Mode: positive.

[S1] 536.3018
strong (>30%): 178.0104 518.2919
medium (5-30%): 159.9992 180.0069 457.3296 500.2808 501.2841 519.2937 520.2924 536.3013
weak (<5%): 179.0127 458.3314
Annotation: [M+Na]+ of C27H47NO6S; best candidate, uncertain: CC(CCC(=O)NC(CO)CS(=O)(=O)O)C1CCC2C3CCC4CC(O)CCC4(C)C3CCC12C. Class: Steroids and steroid derivatives. Confidence 0.56. Elutes at 6.1 min.
Ranked candidates for C27H47NO6S [M+Na]+: 0.56 CC(CCC(=O)NC(CO)CS(=O)(=O)O)C1CCC2C3CCC4CC(O)CCC4(C)C3CCC12C; 0.04 CC(CS(=O)(=O)O)NC(=O)CCC(C)C1CCC2C3CCC4CC(O)CCC4(C)C3CC(O)C12C; 0.04 CC(CCC(=O)NCC(O)CS(=O)(=O)O)C1CCC2C3CCC4CC(O)CCC4(C)C3CCC12C (in silico); 0.36 other
Peaks: 178.0104 C6H5NNaO4+; 457.3296 C27H46NaO4+ loss of HNO2S; 518.2919 C27H45NNaO5S+ loss of H2O; 536.3013 precursor

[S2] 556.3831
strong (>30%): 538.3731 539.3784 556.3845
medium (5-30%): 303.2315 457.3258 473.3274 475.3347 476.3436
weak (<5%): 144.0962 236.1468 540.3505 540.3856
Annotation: Best ion formula, uncertain: C30H54NO8+. Confidence 0.69. Elutes at 5.2 min.
Peaks: 303.2315 C20H31O2+; 473.3274 C29H45O5+ loss of CH9NO3; 538.3731 C30H52NO7+ loss of H2O; 556.3845 precursor

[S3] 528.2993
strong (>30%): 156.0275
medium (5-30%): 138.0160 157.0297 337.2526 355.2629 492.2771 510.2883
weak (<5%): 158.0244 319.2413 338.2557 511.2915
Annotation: Ion C27H46NO7S+, likely [M+H]+ of C27H45NO7S; structure open. Elutes at 5.1 min.

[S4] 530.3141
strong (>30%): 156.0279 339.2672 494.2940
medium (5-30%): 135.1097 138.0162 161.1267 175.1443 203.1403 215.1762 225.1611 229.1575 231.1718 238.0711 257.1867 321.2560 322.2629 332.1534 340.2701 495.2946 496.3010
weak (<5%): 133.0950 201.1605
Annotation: The ion is C27H48NO7S+. A better scan would help confirm this. Elutes at 5.5 min.

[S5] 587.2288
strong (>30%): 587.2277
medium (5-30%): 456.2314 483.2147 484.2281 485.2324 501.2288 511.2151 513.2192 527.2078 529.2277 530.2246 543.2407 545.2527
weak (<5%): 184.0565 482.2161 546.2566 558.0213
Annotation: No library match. Formula: undetermined. Losses from the precursor: CO2 to 543.2407, C2H4O2 to 527.2078, C3H2O3 to 501.2288. Elutes at 7.7 min.

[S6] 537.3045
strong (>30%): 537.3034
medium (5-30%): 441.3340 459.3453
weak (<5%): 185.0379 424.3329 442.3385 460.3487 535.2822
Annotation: Best ion formula, uncertain: C29H45O9+. A better scan would help confirm this. Elutes at 6.6 min.

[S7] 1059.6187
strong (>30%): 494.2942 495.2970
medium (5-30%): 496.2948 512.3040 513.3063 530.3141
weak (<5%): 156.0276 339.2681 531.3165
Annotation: Best ion formula, uncertain: C54H95N2O14S2+. Class: Steroids and steroid derivatives. Confidence 0.75. Elutes at 5.4 min.
Ranked candidates for C27H47NO7S [2M+H]+: 0.11 CC(CCC(=O)NC(CO)CS(=O)(=O)O)C1CCC2C3CCC4CC(O)CCC4(C)C3CC(O)C12C; 0.10 CC(CCC(=O)NC(CO)CS(=O)(=O)O)C1CCC2C3C(O)CC4CC(O)CCC4(C)C3CCC12C (in silico); 0.06 CC(CCC(=O)N(C)CCS(=O)(=O)O)C1CCC2C3C(O)C(O)C4CC(O)CCC4(C)C3CCC12C; 0.04 CC(CCC(=O)NCC(O)CS(=O)(=O)O)C1CCC2C3C(O)CC4CC(O)CCC4(C)C3CCC12C (in silico); 0.69 other
Peaks: 496.2948 C23H46NO8S+

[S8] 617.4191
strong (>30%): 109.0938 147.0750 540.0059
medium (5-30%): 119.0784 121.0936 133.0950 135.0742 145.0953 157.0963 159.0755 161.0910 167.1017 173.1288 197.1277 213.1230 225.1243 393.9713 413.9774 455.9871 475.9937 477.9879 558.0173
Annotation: Best ion formula, uncertain: C40H57O5+. A better scan would help confirm this. Much of the strong signal is not assigned to this ion. Elutes at 7.5 min.

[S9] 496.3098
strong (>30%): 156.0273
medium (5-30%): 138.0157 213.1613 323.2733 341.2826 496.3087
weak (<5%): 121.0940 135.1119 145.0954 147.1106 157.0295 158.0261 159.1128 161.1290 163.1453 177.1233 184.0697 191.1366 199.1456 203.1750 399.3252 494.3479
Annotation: Best ion formula, uncertain: C27H46NO5S+. A better scan would help confirm this. Much of the strong signal is not assigned to this ion. Elutes at 6.0 min.

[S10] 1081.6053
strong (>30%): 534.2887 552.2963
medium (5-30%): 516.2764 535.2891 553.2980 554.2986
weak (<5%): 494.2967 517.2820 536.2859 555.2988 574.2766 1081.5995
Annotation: The ion is C54H94N2NaO14S2+. Much of the strong signal is not assigned to this ion. Elutes at 5.4 min.

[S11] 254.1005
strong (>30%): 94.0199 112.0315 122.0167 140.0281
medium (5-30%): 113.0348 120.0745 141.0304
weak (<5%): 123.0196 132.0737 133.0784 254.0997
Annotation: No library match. Formula candidates: C10H15F3NO3+ (score 0.10, explains 68%). Elutes at 2.5 min.

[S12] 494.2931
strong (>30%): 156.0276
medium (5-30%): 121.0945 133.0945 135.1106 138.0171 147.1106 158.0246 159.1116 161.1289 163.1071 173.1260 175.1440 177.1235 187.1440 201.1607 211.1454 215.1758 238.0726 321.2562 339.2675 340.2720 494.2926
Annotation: Best ion formula, uncertain: C27H44NO5S+. May be an in-source fragment. Elutes at 5.0 min.

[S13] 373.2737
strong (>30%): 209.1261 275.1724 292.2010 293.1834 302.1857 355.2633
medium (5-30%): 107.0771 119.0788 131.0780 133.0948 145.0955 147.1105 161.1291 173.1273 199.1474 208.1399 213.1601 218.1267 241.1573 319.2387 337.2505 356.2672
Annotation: Best ion formula, uncertain: C24H37O3+. Much of the strong signal is not assigned to this ion. Elutes at 6.1 min.

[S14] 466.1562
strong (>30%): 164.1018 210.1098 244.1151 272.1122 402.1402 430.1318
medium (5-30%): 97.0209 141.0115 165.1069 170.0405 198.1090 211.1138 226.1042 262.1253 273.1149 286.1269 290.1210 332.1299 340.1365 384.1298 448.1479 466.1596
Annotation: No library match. Formula: undetermined. Losses from the precursor: CH2O2 + H2O to 402.1402. Elutes at 1.5 min.

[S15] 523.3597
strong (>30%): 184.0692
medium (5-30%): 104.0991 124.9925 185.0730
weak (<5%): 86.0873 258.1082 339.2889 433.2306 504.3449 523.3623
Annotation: The ion is C26H53NO7P+. What was isolated is the M+1 isotope of that ion. Elutes at 6.8 min.

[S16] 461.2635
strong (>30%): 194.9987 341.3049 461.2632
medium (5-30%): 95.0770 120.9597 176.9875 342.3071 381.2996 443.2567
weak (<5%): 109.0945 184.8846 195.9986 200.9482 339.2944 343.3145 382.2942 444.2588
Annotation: The ion is C21H43NaO7P+. Elutes at 8.5 min.

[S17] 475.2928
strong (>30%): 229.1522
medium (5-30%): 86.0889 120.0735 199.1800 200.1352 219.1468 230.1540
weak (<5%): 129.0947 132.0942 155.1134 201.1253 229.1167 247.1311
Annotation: Best ion formula, uncertain: C25H39N4O5+. A better scan would help confirm this. Much of the strong signal is not assigned to this ion. Elutes at 4.3 min.

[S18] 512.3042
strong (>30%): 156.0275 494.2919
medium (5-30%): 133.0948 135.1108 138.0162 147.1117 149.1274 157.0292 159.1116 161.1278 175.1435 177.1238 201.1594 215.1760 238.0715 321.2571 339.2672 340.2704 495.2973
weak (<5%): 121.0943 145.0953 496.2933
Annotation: Best ion formula, uncertain: C27H46NO6S+. Another ion of the same compound would help confirm this. Much of the strong signal is not assigned to this ion. Elutes at 5.4 min.

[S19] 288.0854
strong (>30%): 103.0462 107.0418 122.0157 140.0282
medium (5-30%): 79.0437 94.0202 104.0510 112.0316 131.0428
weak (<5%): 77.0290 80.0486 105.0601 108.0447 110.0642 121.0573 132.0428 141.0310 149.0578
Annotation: Best ion formula, uncertain: C15H14NO5+. A better scan would help confirm this. Much of the strong signal is not assigned to this ion. Elutes at 3.3 min.

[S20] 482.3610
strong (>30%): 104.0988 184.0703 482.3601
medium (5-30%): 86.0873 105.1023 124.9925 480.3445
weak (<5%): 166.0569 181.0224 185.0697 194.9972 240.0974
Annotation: The ion is C24H53NO6P+. Much of the strong signal is not assigned to this ion. Elutes at 6.8 min.

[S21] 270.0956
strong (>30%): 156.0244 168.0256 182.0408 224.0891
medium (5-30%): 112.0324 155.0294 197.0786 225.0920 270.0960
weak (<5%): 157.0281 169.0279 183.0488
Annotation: Best ion formula, uncertain: C12H16NO6+. A better scan would help confirm this. Much of the strong signal is not assigned to this ion. Elutes at 3.5 min.

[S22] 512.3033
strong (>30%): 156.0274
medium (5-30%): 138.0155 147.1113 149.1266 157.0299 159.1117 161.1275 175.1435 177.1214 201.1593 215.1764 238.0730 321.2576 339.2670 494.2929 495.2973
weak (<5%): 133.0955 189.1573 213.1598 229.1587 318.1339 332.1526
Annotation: Best ion formula, uncertain: C27H46NO6S+. Another ion of the same compound would help confirm this. Much of the strong signal is not assigned to this ion. Elutes at 5.0 min.

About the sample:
Sample origin: Kyphosus vaigiensis
Mass spectrometer: maXis
Preparation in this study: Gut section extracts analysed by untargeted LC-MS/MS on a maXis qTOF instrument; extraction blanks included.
Material: gut (foregut or midgut)
Treatment: Sargassum diet
Setting: farmed
Project: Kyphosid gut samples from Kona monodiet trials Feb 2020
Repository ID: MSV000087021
